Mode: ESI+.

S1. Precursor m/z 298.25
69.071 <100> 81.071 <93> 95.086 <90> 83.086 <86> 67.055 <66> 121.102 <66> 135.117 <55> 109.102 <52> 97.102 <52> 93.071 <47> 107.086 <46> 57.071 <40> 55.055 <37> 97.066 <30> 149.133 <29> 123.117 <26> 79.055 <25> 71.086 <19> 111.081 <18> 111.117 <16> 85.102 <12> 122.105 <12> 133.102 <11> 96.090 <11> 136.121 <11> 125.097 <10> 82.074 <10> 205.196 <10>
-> By mass alone: 125.097 C8H13O+, 111.117 C8H15+, 111.081 C7H11O+, 109.102 C8H13+, 107.086 C8H11+, 97.102 C7H13+, 97.066 C6H9O+, 95.086 C7H11+, 93.071 C7H9+, 85.102 C6H13+, 83.086 C6H11+, 81.071 C6H9+, 79.055 C6H7+, 71.086 C5H11+, 69.071 C5H9+, 67.055 C5H7+, 57.071 C4H9+, 55.055 C4H7+. RT = 469 s

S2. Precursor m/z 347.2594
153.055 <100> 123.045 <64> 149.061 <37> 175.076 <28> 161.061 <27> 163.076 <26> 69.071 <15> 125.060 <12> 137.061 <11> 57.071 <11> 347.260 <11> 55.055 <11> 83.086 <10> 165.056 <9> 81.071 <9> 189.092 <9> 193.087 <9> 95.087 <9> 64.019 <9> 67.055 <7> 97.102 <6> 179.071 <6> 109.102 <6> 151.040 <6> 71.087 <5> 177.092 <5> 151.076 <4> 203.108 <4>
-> By mass alone: 153.055 C8H9O3+, 137.061 C8H9O2+, 125.060 C7H9O2+, 123.045 C7H7O2+, 109.102 C8H13+, 97.102 C7H13+, 83.086 C6H11+, 81.071 C6H9+, 64.019 C4H2N+. RT = 469 s

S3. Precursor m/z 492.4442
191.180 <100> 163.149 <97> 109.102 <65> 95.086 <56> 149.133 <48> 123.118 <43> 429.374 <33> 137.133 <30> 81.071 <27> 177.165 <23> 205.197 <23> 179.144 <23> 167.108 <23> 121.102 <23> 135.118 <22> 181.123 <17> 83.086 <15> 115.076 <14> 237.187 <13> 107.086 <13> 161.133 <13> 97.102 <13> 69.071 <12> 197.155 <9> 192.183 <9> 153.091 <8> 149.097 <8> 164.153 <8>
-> By mass alone: 167.108 C10H15O2+, 163.149 C12H19+, 149.097 C10H13O+, 137.133 C10H17+, 115.076 C6H11O2+, 109.102 C8H13+, 107.086 C8H11+, 97.102 C7H13+, 95.086 C7H11+, 83.086 C6H11+, 81.071 C6H9+. RT = 469 s

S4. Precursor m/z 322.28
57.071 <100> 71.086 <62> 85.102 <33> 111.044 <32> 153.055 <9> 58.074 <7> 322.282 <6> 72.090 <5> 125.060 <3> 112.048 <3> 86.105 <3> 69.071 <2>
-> By mass alone: 111.044 C6H7O2+, 85.102 C6H13+, 71.086 C5H11+, 57.071 C4H9+. RT = 472 s

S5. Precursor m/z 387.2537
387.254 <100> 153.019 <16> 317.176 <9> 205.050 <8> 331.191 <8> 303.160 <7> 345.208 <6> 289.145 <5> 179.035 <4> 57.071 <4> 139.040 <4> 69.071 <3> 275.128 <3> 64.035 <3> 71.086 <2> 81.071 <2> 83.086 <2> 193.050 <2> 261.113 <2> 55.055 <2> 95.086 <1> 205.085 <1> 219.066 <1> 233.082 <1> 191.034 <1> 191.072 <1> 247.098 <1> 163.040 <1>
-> By mass alone: 139.040 C7H7O3+, 95.086 C7H11+, 83.086 C6H11+, 81.071 C6H9+, 71.086 C5H11+, 69.071 C5H9+, 57.071 C4H9+. RT = 472 s

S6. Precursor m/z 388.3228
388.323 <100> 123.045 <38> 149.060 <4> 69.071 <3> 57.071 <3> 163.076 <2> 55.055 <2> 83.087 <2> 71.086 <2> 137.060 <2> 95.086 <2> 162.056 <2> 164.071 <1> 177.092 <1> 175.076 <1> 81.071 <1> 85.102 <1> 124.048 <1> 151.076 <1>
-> By mass alone: 123.045 C7H7O2+, 83.087 C6H11+, 71.086 C5H11+, 69.071 C5H9+. RT = 474 s

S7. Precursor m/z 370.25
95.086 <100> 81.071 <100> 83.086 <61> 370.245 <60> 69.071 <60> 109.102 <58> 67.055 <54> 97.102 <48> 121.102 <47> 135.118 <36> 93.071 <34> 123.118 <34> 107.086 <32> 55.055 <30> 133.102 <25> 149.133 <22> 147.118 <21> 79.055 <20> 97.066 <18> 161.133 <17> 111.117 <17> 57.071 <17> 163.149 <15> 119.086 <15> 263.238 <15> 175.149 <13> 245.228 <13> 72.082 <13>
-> By mass alone: 163.149 C12H19+, 119.086 C9H11+, 111.117 C8H15+, 109.102 C8H13+, 107.086 C8H11+, 97.102 C7H13+, 97.066 C6H9O+, 95.086 C7H11+, 93.071 C7H9+, 83.086 C6H11+, 81.071 C6H9+, 79.055 C6H7+, 72.082 C4H10N+, 69.071 C5H9+. RT = 474 s

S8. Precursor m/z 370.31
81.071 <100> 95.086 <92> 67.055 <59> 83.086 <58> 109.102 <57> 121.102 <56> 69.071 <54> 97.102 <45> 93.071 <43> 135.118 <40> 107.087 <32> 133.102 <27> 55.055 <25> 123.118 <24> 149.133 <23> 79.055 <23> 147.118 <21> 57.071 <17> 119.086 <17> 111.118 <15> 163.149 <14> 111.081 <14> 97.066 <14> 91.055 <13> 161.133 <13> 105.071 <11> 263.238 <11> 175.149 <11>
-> By mass alone: 163.149 C12H19+, 119.086 C9H11+, 111.118 C8H15+, 111.081 C7H11O+, 109.102 C8H13+, 107.087 C8H11+, 105.071 C8H9+, 97.102 C7H13+, 97.066 C6H9O+, 95.086 C7H11+, 93.071 C7H9+, 83.086 C6H11+, 81.071 C6H9+, 79.055 C6H7+. RT = 475 s

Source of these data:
Organism: Euphorbiaceae
Mass spectrometer: Q-Exactive Plus
Preparation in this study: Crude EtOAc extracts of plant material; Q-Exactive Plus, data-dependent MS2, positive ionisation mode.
Setting: New Caledonia
Method: Q-Exactive Plus, ddMS2, positive mode
Extract: ethyl acetate
Material: plant crude extract
Dataset: New Caledonian Euphorbiaceae part1
